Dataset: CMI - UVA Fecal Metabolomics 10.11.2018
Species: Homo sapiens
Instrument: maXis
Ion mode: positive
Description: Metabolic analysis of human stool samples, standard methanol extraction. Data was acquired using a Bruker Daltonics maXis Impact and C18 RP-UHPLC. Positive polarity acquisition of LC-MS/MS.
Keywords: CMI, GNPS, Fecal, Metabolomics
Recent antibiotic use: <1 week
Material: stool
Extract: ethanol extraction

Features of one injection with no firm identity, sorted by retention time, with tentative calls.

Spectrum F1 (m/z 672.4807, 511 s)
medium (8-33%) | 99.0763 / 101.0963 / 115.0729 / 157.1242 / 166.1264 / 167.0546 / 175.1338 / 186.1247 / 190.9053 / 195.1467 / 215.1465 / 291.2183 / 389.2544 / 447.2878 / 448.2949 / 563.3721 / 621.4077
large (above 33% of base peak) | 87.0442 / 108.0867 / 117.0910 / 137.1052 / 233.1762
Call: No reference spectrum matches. No formula scored well. By mass alone: 117.0910 C6H13O2+, 101.0963 C6H13O+, 87.0442 C4H7O2+.

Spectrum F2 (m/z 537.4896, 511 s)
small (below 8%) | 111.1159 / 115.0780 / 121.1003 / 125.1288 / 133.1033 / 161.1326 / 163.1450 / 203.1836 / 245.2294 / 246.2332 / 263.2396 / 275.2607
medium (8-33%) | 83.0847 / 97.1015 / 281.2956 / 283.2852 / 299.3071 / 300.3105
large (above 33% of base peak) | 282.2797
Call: Tentative composition C34H65O4+. A better scan would help confirm this. Much of the strong signal is not assigned to this ion.

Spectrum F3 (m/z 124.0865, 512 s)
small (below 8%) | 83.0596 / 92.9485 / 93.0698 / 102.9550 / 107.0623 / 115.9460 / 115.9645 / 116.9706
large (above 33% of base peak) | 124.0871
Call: The ion is C6H10N3+. A better scan would help confirm this.
